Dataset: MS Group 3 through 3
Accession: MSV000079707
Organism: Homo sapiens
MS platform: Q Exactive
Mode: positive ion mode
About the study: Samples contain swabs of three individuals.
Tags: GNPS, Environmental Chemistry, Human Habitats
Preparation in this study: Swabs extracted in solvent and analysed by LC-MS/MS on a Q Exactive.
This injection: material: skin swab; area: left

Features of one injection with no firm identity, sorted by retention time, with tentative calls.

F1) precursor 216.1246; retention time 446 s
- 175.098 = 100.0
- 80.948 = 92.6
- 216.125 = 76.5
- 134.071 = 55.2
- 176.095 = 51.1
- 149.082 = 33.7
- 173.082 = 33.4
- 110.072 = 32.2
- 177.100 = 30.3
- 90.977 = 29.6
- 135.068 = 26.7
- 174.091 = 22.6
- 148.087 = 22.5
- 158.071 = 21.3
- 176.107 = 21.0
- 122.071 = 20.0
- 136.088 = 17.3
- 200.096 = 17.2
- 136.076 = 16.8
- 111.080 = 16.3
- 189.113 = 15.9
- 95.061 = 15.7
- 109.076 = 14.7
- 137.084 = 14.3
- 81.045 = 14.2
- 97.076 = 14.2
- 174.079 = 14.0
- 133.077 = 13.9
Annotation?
Neutral losses: HCN to 189.113, C3H6 to 174.079. Ion formula probably C11H14N5+. The call may need more than this one scan.

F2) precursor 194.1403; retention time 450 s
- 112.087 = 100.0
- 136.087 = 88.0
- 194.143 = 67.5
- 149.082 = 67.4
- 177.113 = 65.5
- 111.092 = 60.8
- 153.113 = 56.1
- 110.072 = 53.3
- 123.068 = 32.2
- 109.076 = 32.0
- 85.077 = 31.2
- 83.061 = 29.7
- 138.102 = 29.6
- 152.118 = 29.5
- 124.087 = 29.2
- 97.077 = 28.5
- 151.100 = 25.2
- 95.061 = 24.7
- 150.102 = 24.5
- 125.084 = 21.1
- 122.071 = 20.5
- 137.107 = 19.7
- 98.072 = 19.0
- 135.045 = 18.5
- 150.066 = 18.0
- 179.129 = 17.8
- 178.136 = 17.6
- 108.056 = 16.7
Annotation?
Neutral losses: NH3 to 177.113, C2H7N to 149.082. Ranked ion formulas (unconfirmed): C9H16N5+ 0.89. If right, neutral C9H15N5, [M+H]+. Assuming C9H16N5+: main product ions: 153.113 C7H13N4+, 149.082 C7H9N4+, 136.087 C7H10N3+, 112.087 C5H10N3+, 111.092 C6H11N2+, 110.072 C5H8N3+. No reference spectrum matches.

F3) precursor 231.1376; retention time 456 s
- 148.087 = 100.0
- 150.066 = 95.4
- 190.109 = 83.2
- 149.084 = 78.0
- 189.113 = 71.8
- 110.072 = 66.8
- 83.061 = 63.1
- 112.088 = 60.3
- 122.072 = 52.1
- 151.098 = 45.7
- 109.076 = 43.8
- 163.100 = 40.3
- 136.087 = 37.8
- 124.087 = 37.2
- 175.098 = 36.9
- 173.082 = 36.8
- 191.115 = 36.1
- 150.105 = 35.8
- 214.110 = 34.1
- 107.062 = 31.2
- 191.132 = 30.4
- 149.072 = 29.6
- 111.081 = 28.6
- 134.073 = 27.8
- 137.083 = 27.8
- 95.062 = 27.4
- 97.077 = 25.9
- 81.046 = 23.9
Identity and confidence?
Small ions: 124.087 C6H10N3+, 109.076 C6H9N2+, 83.061 C4H7N2+. No formula scored well. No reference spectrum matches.

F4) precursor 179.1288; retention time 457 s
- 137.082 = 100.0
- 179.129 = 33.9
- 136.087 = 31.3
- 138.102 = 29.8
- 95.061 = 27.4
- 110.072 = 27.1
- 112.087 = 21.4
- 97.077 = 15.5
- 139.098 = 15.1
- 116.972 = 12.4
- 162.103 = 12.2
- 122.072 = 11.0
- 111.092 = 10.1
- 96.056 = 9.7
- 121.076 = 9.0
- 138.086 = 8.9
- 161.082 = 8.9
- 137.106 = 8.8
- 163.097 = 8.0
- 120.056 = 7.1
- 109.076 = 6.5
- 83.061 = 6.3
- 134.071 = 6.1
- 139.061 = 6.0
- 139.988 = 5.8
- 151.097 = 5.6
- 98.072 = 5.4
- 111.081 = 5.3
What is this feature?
Neutral losses: NH3 to 162.103, C3H6 to 137.082. The ion is C9H15N4+. A better scan would help confirm this.

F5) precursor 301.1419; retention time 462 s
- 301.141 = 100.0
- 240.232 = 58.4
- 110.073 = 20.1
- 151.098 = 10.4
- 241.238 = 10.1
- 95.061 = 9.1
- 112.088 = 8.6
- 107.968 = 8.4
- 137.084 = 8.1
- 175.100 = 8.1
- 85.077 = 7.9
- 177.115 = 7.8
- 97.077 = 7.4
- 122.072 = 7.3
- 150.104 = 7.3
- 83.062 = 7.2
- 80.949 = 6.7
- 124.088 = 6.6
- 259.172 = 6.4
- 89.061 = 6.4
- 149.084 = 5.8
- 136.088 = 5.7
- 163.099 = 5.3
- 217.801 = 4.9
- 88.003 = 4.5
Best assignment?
Small ions: 151.098 C7H11N4+, 89.061 C4H9O2+. No formula scored well. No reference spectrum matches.

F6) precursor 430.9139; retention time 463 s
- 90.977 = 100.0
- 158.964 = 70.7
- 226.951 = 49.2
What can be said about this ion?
Likely salt cluster ion: C6H6O12Na7+.

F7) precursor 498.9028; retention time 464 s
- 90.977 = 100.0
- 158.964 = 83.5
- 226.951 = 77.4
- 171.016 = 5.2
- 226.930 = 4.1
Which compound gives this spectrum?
Likely salt cluster ion: C7H3O10F6Na6+.

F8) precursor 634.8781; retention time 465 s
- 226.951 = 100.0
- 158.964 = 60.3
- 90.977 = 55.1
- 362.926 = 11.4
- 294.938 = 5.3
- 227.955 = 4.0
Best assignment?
Reads as inorganic or metal-containing ion.

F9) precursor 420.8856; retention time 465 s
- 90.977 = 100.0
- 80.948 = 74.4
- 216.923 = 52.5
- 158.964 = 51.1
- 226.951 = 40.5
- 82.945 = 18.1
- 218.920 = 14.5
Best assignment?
Reads as inorganic or metal-containing ion.

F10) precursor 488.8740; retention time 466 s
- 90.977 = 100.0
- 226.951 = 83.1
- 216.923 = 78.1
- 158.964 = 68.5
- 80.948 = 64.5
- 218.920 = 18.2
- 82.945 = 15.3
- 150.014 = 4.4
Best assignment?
Reads as inorganic or metal-containing ion.

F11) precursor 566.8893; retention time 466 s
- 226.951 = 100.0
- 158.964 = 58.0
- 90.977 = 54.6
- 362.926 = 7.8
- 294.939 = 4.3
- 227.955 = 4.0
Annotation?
Reads as inorganic or metal-containing ion.

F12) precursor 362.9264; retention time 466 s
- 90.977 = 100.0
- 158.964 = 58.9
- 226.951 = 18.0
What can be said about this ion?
Likely salt cluster ion: C5H5O10Na6+.

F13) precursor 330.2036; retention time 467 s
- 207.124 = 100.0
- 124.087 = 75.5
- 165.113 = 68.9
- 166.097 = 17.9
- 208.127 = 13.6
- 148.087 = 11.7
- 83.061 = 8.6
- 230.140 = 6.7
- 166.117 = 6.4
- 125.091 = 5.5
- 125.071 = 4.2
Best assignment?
Small ions: 166.097 C8H12N3O+, 124.087 C6H10N3+, 83.061 C4H7N2+. No formula scored well. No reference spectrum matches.

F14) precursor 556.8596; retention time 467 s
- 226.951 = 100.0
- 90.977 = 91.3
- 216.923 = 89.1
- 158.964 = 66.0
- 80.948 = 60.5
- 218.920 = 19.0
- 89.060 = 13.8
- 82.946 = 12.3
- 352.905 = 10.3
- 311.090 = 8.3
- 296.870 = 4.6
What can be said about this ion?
Reads as inorganic or metal-containing ion.

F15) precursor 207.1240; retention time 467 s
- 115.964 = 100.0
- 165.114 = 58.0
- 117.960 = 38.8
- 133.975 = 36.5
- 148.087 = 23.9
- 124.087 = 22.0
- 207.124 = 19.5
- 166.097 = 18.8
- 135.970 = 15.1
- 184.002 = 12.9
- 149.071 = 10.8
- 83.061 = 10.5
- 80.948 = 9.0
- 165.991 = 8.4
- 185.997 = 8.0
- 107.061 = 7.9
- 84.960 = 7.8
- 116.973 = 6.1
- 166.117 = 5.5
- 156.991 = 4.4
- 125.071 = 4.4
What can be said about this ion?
Neutral losses: C2H2O to 165.114. The ion is C10H15N4O+. A better scan would help confirm this. Much of the strong signal is not assigned to this ion.

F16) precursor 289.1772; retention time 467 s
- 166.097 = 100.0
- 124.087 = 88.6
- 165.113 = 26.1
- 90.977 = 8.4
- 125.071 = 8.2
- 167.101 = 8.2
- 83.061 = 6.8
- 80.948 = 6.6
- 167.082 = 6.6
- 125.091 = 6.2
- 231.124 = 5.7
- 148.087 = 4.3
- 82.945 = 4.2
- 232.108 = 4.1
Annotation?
Small ions: 166.097 C8H12N3O+, 124.087 C6H10N3+, 83.061 C4H7N2+. Ranked ion formulas (unconfirmed): C14H21N6O+ 0.43. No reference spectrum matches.

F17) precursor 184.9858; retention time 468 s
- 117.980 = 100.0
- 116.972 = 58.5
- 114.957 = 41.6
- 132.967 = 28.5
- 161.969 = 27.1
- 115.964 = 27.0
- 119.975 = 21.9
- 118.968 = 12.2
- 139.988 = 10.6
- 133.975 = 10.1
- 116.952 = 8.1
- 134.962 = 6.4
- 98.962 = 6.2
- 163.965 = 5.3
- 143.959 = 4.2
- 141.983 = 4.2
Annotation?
Reads as inorganic or metal-containing ion.

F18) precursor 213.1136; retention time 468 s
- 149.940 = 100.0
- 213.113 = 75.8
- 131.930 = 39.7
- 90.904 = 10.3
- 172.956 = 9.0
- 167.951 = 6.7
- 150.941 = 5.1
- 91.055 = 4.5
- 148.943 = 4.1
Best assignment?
Reads as inorganic or metal-containing ion.

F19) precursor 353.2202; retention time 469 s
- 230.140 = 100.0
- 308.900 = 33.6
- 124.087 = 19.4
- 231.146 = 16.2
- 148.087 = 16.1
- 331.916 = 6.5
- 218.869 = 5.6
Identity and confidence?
Likely magnesium adduct ion: MgC13H35N3O4S+.
